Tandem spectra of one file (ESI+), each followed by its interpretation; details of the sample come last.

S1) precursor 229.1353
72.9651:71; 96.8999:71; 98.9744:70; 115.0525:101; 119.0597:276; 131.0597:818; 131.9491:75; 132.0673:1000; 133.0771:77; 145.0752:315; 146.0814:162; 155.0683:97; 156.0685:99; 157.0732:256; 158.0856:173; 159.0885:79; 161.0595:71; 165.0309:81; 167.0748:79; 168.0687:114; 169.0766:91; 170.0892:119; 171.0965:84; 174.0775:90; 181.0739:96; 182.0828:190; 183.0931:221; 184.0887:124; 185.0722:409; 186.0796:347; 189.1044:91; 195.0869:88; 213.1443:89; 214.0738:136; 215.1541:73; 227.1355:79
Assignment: Losses from the precursor: C2H6O to 183.0931. Candidate ion formulas, none certain: C14H17N2O+, score 0.20. Elutes at 209 s.

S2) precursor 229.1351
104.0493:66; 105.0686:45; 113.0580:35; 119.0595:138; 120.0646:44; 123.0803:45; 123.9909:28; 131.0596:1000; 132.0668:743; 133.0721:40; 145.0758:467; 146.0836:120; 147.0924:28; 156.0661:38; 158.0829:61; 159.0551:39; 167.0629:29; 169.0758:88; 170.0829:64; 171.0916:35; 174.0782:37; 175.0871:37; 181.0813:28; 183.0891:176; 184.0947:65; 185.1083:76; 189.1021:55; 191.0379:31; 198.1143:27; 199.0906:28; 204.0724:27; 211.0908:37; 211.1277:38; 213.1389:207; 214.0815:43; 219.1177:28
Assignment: Candidate ion formulas, none certain: C14H17N2O+, score 0.70. Assuming C14H17N2O+: fragments: 189.1021 C11H13N2O+, 185.1083 C12H13N2+, 169.0758 C11H9N2+, 145.0758 C9H9N2+, 123.0803 C8H11O+, 119.0595 C7H7N2+, 105.0686 C8H9+, 104.0493 C7H6N+. Elutes at 210 s.

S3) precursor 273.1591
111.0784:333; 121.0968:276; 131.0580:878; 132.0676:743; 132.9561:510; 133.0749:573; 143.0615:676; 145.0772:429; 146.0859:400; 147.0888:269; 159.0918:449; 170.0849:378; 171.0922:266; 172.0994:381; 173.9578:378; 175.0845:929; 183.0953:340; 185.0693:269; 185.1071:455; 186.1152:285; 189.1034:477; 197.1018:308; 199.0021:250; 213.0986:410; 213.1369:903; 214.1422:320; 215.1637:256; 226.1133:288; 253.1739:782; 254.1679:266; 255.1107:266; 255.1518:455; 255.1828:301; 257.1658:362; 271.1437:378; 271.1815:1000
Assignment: Losses from the precursor: H2O to 255.1518. Elutes at 215 s.

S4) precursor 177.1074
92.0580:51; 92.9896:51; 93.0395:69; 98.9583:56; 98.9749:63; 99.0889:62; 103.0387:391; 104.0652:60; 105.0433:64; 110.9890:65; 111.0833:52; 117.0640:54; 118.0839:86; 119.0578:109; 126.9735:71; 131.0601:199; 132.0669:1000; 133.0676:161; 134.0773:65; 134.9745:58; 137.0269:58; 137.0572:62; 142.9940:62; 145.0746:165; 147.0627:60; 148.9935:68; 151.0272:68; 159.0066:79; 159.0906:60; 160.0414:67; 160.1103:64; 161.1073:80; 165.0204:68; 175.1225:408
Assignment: By mass alone: 117.0640 C4H9N2O2+. Elutes at 224 s.

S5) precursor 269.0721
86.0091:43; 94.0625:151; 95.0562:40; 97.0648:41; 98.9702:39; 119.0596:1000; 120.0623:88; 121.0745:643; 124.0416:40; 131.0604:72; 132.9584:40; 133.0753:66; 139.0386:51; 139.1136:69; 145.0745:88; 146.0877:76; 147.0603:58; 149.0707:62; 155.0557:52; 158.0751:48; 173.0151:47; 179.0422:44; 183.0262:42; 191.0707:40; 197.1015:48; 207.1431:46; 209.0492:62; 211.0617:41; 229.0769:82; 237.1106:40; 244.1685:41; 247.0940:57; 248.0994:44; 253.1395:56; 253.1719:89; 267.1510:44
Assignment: No annotation. Elutes at 225 s.

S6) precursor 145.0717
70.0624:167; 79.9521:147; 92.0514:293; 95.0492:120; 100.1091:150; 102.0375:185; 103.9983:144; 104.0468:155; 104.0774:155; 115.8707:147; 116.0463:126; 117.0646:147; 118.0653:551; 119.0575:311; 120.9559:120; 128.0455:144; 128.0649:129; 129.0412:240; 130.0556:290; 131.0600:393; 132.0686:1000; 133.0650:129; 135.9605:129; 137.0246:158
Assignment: Losses from the precursor: NH3 to 128.0455. By mass alone: 117.0646 C4H9N2O2+. Elutes at 225 s.

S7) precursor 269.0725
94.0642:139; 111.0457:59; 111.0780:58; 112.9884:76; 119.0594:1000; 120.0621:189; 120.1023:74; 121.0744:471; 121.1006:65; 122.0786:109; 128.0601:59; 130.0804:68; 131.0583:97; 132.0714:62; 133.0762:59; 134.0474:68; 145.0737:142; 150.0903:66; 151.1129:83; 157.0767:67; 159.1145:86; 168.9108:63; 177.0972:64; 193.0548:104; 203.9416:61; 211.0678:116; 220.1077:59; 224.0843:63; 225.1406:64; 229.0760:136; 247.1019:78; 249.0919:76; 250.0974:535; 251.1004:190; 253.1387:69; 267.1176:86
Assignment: By mass alone: 111.0457 C6H7O2+. Elutes at 226 s.

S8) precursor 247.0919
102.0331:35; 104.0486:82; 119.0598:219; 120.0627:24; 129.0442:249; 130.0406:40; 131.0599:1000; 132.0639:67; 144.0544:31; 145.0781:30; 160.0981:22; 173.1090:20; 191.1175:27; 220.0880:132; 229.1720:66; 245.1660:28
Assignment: Candidate ion formulas, none certain: C9H15N2O6+, score 0.41. Elutes at 227 s.

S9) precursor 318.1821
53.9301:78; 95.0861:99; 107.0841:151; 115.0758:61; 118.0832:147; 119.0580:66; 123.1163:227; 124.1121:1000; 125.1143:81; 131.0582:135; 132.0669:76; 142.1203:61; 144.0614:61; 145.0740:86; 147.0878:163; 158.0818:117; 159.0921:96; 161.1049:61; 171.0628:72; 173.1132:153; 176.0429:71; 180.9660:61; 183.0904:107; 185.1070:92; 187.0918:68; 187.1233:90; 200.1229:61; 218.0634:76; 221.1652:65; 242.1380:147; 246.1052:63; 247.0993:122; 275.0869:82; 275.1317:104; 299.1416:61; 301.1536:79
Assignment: By mass alone: 95.0861 C7H11+. Candidate ion formulas, none certain: C14H28N3O3S+, score 0.15. Elutes at 237 s.

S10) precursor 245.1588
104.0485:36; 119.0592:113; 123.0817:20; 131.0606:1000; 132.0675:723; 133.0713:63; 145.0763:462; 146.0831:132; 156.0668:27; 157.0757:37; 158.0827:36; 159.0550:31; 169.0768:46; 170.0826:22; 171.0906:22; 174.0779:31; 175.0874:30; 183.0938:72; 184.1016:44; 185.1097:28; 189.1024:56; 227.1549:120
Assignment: Candidate ion formulas, none certain: C10H21N4O3+, score 0.21. Elutes at 238 s.

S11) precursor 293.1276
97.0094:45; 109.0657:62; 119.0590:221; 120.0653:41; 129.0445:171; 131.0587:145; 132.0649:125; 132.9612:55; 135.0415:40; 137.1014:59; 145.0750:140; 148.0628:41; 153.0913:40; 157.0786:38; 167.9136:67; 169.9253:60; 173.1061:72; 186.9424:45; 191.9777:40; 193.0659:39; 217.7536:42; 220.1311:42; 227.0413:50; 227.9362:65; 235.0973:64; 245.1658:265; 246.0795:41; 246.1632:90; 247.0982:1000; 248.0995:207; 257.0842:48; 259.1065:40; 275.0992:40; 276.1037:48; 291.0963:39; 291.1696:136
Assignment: Ion formula probably C18H17N2O2+. Estimated probability 0.59. Elutes at 253 s.
Peaks: m/z 109.0657 C7H9O+; m/z 119.0590 C7H7N2+; m/z 129.0445 C8H5N2+; m/z 145.0750 C9H9N2+; m/z 173.1061 C11H13N2+; m/z 276.1037 C18H14NO2+ loss of NH3

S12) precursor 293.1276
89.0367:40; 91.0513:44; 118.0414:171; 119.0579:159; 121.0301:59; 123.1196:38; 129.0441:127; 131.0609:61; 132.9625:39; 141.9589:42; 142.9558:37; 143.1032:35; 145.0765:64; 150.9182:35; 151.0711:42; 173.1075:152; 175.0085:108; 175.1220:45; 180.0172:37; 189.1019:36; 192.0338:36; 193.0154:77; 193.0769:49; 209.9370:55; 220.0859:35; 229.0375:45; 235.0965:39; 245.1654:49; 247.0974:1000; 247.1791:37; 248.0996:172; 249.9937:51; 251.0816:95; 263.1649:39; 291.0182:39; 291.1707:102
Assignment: Ion formula probably C18H17N2O2+. Estimated probability 0.57. Elutes at 256 s.
Peaks: m/z 91.0513 C2H7N2O2+; m/z 121.0301 C7H5O2+; m/z 129.0441 C8H5N2+; m/z 145.0765 C9H9N2+; m/z 173.1075 C11H13N2+; m/z 193.0769 C13H9N2+; m/z 251.0816 C15H11N2O2+ loss of C3H6

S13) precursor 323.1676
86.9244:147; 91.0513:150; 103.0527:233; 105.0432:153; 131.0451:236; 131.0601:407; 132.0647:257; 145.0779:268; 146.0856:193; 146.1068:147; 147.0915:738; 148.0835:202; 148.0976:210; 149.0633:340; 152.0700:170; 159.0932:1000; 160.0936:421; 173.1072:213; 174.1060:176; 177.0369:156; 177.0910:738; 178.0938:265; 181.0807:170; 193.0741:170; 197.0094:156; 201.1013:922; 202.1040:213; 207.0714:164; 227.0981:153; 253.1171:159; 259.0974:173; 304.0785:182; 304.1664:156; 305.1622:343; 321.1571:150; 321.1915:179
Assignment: No annotation. Elutes at 257 s.

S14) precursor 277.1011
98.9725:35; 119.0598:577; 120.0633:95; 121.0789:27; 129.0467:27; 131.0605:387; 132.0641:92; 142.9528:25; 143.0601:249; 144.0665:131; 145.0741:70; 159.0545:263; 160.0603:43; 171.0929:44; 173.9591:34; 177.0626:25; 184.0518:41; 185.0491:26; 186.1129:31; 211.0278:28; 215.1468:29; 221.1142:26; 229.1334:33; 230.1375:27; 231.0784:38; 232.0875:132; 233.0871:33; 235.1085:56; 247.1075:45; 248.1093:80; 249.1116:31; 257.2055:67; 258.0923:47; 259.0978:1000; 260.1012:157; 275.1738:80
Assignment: Likely calcium adduct ion: CaC16H17N2+. Estimated probability 0.59. Elutes at 261 s.

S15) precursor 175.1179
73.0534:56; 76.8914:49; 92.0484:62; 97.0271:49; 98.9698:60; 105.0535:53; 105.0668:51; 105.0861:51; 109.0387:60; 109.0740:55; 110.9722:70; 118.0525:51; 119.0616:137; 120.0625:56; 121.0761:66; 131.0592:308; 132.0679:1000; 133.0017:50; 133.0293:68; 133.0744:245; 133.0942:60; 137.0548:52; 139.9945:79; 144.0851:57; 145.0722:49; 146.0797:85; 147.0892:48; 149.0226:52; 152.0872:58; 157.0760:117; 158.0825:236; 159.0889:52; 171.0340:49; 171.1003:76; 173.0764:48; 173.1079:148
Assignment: By mass alone: 146.0797 C6H12NO3+, 105.0535 C4H9O3+. Elutes at 262 s.

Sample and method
Instrument: impact
Method: injection 10 uL
Material: sea spray aerosol
Extract: aerosol headspace collection
Dataset: CAICE CARB C18 Aerosol Headspace Samples Maxis Impact LCMS Runs
Tags: CAICE
MassIVE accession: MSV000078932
